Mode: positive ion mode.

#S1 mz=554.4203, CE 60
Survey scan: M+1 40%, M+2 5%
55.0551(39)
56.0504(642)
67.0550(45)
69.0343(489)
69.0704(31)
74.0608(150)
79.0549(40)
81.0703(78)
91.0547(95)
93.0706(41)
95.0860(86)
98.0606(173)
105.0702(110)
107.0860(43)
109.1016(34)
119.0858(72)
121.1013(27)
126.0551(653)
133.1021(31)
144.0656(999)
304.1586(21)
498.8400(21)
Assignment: Small ions: 126.0551 C6H8NO2+, 119.0858 C9H11+, 105.0702 C8H9+, 98.0606 C5H8NO+, 95.0860 C7H11+, 91.0547 C7H7+, 81.0703 C6H9+, 74.0608 C3H8NO+. No formula scored well. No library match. Retention 494 s.

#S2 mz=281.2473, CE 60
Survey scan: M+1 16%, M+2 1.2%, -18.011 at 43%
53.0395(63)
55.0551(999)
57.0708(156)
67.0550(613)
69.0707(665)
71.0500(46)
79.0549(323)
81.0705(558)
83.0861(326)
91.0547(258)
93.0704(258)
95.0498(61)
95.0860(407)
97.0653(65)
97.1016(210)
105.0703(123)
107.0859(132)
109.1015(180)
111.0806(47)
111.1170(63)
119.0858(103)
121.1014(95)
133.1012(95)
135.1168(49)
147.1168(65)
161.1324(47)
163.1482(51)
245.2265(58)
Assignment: Ion formula C18H33O2+; adduct and structure open. Likely class: Fatty Acyls. Confidence 1.00. Retention 498 s.
Peaks:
  53.0395: C4H5+
  55.0551: C4H7+
  57.0708: C4H9+
  67.0550: C5H7+
  69.0707: C5H9+
  71.0500: C4H7O+
  79.0549: C6H7+
  81.0705: C6H9+
  83.0861: C6H11+
  91.0547: C7H7+
  93.0704: C7H9+
  95.0498: C6H7O+
  95.0860: C7H11+
  97.0653: C6H9O+
  97.1016: C7H13+
  105.0703: C8H9+
  107.0859: C8H11+
  109.1015: C8H13+
  111.0806: C7H11O+
  111.1170: C8H15+
  119.0858: C9H11+
  121.1014: C9H13+
  133.1012: C10H13+
  135.1168: C10H15+
  147.1168: C11H15+
  163.1482: C12H19+
  245.2265: C18H29+

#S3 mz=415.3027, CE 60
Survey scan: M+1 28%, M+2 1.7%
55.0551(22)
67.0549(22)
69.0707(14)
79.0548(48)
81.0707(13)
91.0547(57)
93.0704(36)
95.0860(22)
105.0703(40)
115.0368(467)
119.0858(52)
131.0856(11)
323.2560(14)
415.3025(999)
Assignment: Small ions: 119.0858 C9H11+, 105.0703 C8H9+, 93.0704 C7H9+, 91.0547 C7H7+, 79.0548 C6H7+. Formula candidates: C21H44NaO6+, score 0.28. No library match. Retention 498 s.

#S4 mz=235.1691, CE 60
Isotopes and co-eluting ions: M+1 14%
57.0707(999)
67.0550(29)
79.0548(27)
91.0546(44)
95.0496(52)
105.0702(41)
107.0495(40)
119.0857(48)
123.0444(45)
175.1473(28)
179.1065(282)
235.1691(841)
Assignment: [M+H]+ of C15H22O2, probably 3,5-Ditert-butyl-4-hydroxybenzaldehyde, CC(C)(C)c1cc(C=O)cc(C(C)(C)C)c1O. Confidence 0.80. Retention 500 s.
Candidates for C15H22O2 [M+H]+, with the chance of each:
  0.80 3,5-Ditert-butyl-4-hydroxybenzaldehyde, CC(C)(C)c1cc(C=O)cc(C(C)(C)C)c1O
  0.06 3,5-Di-tert-butylsalicylaldehyde, CC(C)(C)c1cc(C=O)c(O)c(C(C)(C)C)c1
  0.14 not listed
Peaks:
  57.0707: C4H9+ (*C(C)(C)C)
  91.0546: C7H7+ benzyl/tropylium
  95.0496: C6H7O+
  105.0702: C8H9+
  119.0857: C9H11+
  123.0444: C7H7O2+
  179.1065: C11H15O2+ (*c1cc(C=O)cc(C(C)(C)C)c1O)
  235.1691: C15H23O2+ precursor

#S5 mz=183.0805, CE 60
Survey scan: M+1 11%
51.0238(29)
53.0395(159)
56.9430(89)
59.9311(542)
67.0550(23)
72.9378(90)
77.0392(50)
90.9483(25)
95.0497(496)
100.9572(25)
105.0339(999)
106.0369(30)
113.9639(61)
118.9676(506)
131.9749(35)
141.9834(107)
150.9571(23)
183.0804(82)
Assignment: [M+H]+ of C13H10O, probably Benzophenone, O=C(c1ccccc1)c1ccccc1. Likely class: Benzene and substituted derivatives. Confidence 0.89. Retention 504 s.
Candidates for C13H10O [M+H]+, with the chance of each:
  0.89 Benzophenone, O=C(c1ccccc1)c1ccccc1
  0.11 not listed
Peaks:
  53.0395: C4H5+
  77.0392: C6H5+ phenyl
  95.0497: C6H7O+
  105.0339: C7H5O+ benzoyl
  183.0804: C13H11O+ precursor

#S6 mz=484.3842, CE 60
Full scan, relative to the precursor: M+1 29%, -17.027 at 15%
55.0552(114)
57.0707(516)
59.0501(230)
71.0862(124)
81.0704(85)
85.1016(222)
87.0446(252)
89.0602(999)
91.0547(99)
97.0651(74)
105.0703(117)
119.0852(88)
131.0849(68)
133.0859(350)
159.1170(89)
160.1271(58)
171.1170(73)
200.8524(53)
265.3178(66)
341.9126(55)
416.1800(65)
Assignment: Tentative composition C24H54NO8+. Confidence 0.57. Retention 507 s.
Candidates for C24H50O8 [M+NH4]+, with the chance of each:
  0.49 CCCCCCCCCCOCCOCCOCCOCCOCCOCCOCCO
  0.51 not listed
Peaks:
  55.0552: C4H7+
  57.0707: C4H9+
  59.0501: C3H7O+
  71.0862: C5H11+
  81.0704: C6H9+
  85.1016: C6H13+
  87.0446: C4H7O2+
  89.0602: C4H9O2+
  91.0547: C7H7+
  97.0651: C6H9O+
  105.0703: C8H9+
  119.0852: C9H11+
  133.0859: C6H13O3+
  159.1170: C12H15+
  171.1170: C13H15+

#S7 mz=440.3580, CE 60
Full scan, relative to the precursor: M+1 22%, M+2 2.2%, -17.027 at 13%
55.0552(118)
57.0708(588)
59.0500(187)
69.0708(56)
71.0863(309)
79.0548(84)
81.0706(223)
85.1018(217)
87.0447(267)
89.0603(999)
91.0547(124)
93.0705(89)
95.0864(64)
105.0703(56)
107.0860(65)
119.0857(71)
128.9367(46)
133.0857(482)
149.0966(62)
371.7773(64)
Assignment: [M+NH4]+ of C22H46O7; a weak lead is CCCCCCCCCCOCCOCCOCCOCCOCCOCCO or something close to it. Confidence 0.60. Retention 509 s.
Candidates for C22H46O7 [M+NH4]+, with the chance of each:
  0.60 CCCCCCCCCCOCCOCCOCCOCCOCCOCCO
  0.40 not listed
Peaks:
  55.0552: C4H7+
  57.0708: C4H9+
  59.0500: C3H7O+
  69.0708: C5H9+
  71.0863: C5H11+
  79.0548: C6H7+
  81.0706: C6H9+
  85.1018: C6H13+
  87.0447: C4H7O2+
  89.0603: C4H9O2+
  91.0547: C7H7+
  93.0705: C7H9+
  95.0864: C7H11+
  105.0703: C8H9+
  107.0860: C8H11+
  119.0857: C9H11+
  133.0857: C6H13O3+
  149.0966: C10H13O+

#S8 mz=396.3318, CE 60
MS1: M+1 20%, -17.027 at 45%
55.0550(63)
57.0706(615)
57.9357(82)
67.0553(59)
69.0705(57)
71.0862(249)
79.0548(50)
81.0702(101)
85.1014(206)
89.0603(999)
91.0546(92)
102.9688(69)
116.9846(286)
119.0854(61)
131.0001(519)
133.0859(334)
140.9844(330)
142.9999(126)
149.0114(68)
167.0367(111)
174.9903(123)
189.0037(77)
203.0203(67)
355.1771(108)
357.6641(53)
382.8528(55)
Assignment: [M+NH4]+ of C20H42O6; a weak lead is 2-[2-[2-[2-(2-decoxyethoxy)ethoxy]ethoxy]ethoxy]ethanol, CCCCCCCCCCOCCOCCOCCOCCOCCO or something close to it. Confidence 0.51. Retention 511 s.
Candidates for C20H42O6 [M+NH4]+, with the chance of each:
  0.40 2-[2-[2-[2-(2-decoxyethoxy)ethoxy]ethoxy]ethoxy]ethanol, CCCCCCCCCCOCCOCCOCCOCCOCCO
  0.08 CCCCCCCCC(C)OCCOCCOCCOCCOCCO
  0.04 CCCCCCC(C)CCOCCOCCOCCOCCOCCO
  0.48 not listed
Peaks:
  55.0550: C4H7+
  57.0706: C4H9+
  67.0553: C5H7+
  69.0705: C5H9+
  71.0862: C5H11+
  79.0548: C6H7+
  81.0702: C6H9+
  85.1014: C6H13+
  89.0603: C4H9O2+
  91.0546: C7H7+
  119.0854: C9H11+
  133.0859: C6H13O3+

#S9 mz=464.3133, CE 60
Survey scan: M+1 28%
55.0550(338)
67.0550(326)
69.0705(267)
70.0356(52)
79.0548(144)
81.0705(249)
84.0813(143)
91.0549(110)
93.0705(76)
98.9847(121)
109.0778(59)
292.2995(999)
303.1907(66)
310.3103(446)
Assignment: Tentative composition C23H47NO6P+. Likely class: Glycerophospholipids. Confidence 0.77. Retention 511 s.
Peaks:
  55.0550: C4H7+
  67.0550: C5H7+
  69.0705: C5H9+
  79.0548: C6H7+
  81.0705: C6H9+
  84.0813: C5H10N+
  91.0549: C7H7+
  93.0705: C7H9+
  98.9847: H4O4P+

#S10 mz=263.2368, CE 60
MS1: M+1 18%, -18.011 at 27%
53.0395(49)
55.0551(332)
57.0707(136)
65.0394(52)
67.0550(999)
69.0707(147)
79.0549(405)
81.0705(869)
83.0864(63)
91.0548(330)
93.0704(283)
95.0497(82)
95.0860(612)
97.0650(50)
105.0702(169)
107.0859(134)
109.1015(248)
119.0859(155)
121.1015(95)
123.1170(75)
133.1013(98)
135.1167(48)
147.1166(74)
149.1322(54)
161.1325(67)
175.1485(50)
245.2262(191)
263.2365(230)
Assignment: Ion formula C18H31O+; adduct and structure open. Likely class: Fatty Acyls. Confidence 1.00. Retention 513 s.
Peaks:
  53.0395: C4H5+
  55.0551: C4H7+
  57.0707: C4H9+
  65.0394: C5H5+
  67.0550: C5H7+
  69.0707: C5H9+
  79.0549: C6H7+
  81.0705: C6H9+
  83.0864: C6H11+
  91.0548: C7H7+
  93.0704: C7H9+
  95.0497: C6H7O+
  95.0860: C7H11+
  97.0650: C6H9O+
  105.0702: C8H9+
  107.0859: C8H11+
  109.1015: C8H13+
  119.0859: C9H11+
  121.1015: C9H13+
  123.1170: C9H15+
  133.1013: C10H13+
  135.1167: C10H15+
  147.1166: C11H15+
  149.1322: C11H17+
  161.1325: C12H17+
  175.1485: C13H19+
  263.2365: C18H31O+ precursor

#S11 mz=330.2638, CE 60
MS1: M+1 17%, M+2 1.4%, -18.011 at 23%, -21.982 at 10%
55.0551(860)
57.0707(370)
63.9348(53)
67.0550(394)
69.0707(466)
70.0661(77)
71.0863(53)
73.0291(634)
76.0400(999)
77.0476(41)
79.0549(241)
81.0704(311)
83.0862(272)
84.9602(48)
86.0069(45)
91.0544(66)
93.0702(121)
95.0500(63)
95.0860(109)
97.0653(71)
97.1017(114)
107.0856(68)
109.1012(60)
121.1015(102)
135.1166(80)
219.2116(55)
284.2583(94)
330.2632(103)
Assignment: C18H36NO4+; most likely C18H35NO4 as [M+H]+. No structure assigned. Confidence 0.82. Retention 514 s.
Candidates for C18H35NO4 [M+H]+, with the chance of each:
  0.12 3-hydroxyhexadecanoyl glycine, CCCCCCCCCCCCCC(O)CC(=O)NCC(=O)O
  0.07 O=C(O)CNC(=O)CCCCCCCCCCCCCCCO (in silico)
  0.81 not listed
Peaks:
  55.0551: C4H7+
  57.0707: C4H9+
  67.0550: C5H7+
  69.0707: C5H9+
  70.0661: C4H8N+
  71.0863: C5H11+
  73.0291: C3H5O2+
  76.0400: C2H6NO2+
  79.0549: C6H7+
  81.0704: C6H9+
  83.0862: C6H11+
  91.0544: C7H7+
  93.0702: C7H9+
  95.0500: C6H7O+
  95.0860: C7H11+
  97.0653: C6H9O+
  97.1017: C7H13+
  107.0856: C8H11+
  109.1012: C8H13+
  121.1015: C9H13+
  135.1166: C10H15+
  219.2116: C16H27+
  330.2632: C18H36NO4+ precursor

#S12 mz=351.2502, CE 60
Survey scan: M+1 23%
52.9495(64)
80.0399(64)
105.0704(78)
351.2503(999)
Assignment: Tentative composition C19H36NaO4+. A better scan would help confirm this. Retention 516 s.

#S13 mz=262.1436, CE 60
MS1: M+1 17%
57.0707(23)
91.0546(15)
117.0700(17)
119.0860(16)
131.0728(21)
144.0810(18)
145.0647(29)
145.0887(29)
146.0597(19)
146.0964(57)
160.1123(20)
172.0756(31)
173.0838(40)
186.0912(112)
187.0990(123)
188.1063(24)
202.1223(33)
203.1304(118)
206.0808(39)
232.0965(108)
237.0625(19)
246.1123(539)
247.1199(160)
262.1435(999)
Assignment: C15H20NO3+; most likely C15H19NO3 as [M+H]+. No structure assigned. Retention 520 s.

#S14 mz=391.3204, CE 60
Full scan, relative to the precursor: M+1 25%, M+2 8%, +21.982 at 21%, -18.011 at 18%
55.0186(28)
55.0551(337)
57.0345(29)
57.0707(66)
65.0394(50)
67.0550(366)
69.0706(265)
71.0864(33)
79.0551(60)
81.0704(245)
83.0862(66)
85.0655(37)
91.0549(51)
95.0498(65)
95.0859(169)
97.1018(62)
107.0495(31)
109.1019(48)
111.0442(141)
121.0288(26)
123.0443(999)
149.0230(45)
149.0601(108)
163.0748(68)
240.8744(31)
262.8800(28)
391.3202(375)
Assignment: C25H43O3+; most likely C25H42O3 as [M+H]+. No structure assigned. Confidence 0.79. Retention 520 s.
Peaks:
  55.0551: C4H7+
  57.0707: C4H9+
  65.0394: C5H5+
  67.0550: C5H7+
  69.0706: C5H9+
  79.0551: C6H7+
  81.0704: C6H9+
  83.0862: C6H11+
  91.0549: C7H7+
  95.0498: C6H7O+
  95.0859: C7H11+
  97.1018: C7H13+
  109.1019: C8H13+
  111.0442: C6H7O2+
  123.0443: C7H7O2+
  149.0601: C9H9O2+
  391.3202: C25H43O3+ precursor

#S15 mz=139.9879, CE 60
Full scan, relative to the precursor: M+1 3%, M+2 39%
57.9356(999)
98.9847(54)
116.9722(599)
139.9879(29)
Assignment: Reads as inorganic or metal-containing ion. Confidence 0.80. Retention 522 s.

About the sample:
Organism or sample type: Rattus norvegicus
MS platform: Thermo Q Exactive Orbitrap
Run details: dose: 100 mg/kg body weight; health: CCl4-induced liver fibrosis; time: 2 weeks; material: feces; chromatography: Reversed phase; ACQUITY UPLC HSS T3 (100 x 2.1mm, 1.8um); concentration: 100 mg/kg (body weight)
Title: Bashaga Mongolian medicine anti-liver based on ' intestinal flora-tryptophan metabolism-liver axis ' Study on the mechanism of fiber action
